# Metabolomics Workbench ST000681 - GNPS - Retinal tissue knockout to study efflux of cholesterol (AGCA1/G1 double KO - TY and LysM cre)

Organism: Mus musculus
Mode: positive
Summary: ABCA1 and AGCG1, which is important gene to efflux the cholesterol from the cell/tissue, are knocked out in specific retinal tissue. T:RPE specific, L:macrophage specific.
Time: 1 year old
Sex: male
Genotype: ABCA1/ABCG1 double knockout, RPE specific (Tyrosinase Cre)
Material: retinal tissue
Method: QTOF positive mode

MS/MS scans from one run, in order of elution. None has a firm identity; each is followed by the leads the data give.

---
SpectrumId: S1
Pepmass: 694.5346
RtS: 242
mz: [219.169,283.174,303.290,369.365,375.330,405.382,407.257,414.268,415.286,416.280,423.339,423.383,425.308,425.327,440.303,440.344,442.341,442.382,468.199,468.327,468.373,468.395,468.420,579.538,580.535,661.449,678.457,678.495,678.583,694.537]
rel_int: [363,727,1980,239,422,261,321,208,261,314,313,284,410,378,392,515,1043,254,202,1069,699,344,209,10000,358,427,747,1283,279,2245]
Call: Best ion formula, uncertain: C37H77NO8P+. A better scan would help confirm this.

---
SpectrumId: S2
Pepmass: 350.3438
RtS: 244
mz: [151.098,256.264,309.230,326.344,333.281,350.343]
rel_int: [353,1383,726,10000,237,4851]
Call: Candidate ion formulas, none certain: C23H44NO+ (61% of fragment height). If right, neutral C23H43NO, [M+H]+.

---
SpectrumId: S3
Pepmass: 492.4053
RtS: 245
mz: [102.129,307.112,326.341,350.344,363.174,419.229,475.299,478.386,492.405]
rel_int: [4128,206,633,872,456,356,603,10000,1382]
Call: Best ion formula, uncertain: C30H54NO4+. Confidence 0.50.
Fragment ions: 102.129 = C6H16N+; 326.341 = C21H44NO+; 350.344 = C23H44NO+; 478.386 = C29H52NO4+ loss of CH2; 492.405 = C30H54NO4+ precursor

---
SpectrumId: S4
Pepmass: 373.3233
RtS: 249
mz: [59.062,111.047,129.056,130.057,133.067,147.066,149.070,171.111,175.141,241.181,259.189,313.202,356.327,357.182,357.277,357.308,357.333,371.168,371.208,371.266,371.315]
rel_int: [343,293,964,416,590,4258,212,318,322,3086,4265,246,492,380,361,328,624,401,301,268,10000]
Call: Best ion formula, uncertain: C22H43O4+. What was isolated is the M+2 isotope of that ion. Confidence 0.74.

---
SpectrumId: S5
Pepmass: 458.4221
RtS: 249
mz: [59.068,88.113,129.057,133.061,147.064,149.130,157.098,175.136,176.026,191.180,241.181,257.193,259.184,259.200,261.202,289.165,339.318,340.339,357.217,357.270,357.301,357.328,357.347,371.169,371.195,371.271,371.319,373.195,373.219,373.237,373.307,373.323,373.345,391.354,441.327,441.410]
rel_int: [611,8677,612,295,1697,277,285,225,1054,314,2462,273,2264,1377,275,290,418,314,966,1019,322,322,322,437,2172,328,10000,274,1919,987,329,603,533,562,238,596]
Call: Best ion formula, uncertain: C27H56NO4+. A better scan would help confirm this. Confidence 0.79.
Fragment ions: 147.064 = C6H11O4+; 241.181 = C14H25O3+; 371.319 = C22H43O4+ loss of C5H13N; 373.345 = C26H45O+ loss of CH11NO3

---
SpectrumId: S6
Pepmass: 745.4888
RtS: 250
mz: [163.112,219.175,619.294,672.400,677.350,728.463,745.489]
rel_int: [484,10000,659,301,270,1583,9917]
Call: [M+NH4]+ of C44H61N3O6; best candidate, uncertain: CC(C)(C)c1cc(Cn2c(=O)n(Cc3cc(C(C)(C)C)c(O)c(C(C)(C)C)c3)c(=O)n(Cc3cc(C(C)(C)C)c(O)c(C(C)(C)C)c3)c2=O)ccc1O. Confidence 0.67.
Fragment ions: 163.112 = C11H15O+; 219.175 = C15H23O+; 728.463 = C44H62N3O6+ loss of NH3; 745.489 = C44H65N4O6+ precursor
Possible structures for C44H61N3O6 [M+NH4]+ (probability): CC(C)(C)c1cc(Cn2c(=O)n(Cc3cc(C(C)(C)C)c(O)c(C(C)(C)C)c3)c(=O)n(Cc3cc(C(C)(C)C)c(O)c(C(C)(C)C)c3)c2=O)ccc1O (0.67); none of these (0.33)

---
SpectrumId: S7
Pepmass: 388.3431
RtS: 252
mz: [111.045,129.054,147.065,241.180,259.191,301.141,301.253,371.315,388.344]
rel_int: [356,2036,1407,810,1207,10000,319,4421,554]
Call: Ion C22H46NO4+, likely [M+NH4]+ of C22H42O4; structure open. Some main peaks are unassigned, so the spectrum may be mixed.

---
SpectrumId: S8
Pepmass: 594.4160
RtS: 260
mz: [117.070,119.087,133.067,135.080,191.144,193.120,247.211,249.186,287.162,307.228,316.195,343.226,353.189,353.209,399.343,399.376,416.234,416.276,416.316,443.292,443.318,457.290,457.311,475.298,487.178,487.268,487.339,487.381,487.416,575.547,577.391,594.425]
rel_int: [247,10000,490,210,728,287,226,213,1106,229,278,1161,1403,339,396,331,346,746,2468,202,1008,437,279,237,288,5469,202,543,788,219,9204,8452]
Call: Precursor loses NH3 to 577.391. By mass alone: 119.087 C9H11+.

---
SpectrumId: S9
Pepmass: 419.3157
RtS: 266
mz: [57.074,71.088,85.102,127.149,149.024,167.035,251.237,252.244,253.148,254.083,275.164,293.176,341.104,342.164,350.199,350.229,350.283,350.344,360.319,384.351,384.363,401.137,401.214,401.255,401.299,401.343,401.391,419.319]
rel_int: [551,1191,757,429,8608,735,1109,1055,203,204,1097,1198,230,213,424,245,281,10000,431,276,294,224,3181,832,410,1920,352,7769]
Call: The ion is C26H43O4+.

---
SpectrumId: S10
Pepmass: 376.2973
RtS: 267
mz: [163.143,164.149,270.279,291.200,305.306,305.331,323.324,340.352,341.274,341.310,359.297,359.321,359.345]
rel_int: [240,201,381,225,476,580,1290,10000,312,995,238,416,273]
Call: Best ion formula, uncertain: C22H43KNO+. This ion alone may not settle the call. Some main peaks are unassigned, so the spectrum may be mixed.

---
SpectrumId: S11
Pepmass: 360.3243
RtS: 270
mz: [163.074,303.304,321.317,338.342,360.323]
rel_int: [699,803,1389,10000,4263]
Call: Best ion formula, uncertain: C22H43NNaO+. Some main peaks are unassigned, so the spectrum may be mixed.

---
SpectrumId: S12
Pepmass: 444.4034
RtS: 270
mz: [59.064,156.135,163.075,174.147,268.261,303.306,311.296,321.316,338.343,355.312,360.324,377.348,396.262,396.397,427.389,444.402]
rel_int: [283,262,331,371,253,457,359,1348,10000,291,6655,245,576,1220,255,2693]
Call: Best ion formula, uncertain: C26H54NO4+. A better scan would help confirm this. Confidence 0.73.
Fragment ions: 338.343 = C22H44NO+; 444.402 = C26H54NO4+ precursor

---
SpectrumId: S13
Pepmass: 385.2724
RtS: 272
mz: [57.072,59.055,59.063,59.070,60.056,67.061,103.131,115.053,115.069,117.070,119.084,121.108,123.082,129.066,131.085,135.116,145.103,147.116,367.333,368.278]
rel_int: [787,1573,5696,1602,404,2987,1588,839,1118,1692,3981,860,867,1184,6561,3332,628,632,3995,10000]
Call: By mass alone: 123.082 C8H11O+, 117.070 C9H9+.

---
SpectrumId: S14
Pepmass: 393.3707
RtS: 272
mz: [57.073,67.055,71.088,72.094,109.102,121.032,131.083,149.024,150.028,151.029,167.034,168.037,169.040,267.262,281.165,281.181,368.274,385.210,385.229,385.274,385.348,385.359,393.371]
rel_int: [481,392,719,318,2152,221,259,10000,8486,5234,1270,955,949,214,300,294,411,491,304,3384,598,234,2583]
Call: Best ion formula, uncertain: C26H49O2+. This ion alone may not settle the call. Some main peaks are unassigned, so the spectrum may be mixed.

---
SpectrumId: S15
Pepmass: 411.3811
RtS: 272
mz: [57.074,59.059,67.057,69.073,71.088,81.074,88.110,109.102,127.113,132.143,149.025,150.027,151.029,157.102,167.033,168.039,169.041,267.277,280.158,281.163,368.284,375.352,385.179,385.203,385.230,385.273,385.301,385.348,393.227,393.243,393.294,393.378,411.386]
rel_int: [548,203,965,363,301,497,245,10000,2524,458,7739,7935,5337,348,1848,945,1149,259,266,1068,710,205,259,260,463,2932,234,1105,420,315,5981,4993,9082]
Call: Ion C26H51O3+, likely [M+H]+ of C26H50O3; structure open. Some main peaks are unassigned, so the spectrum may be mixed.
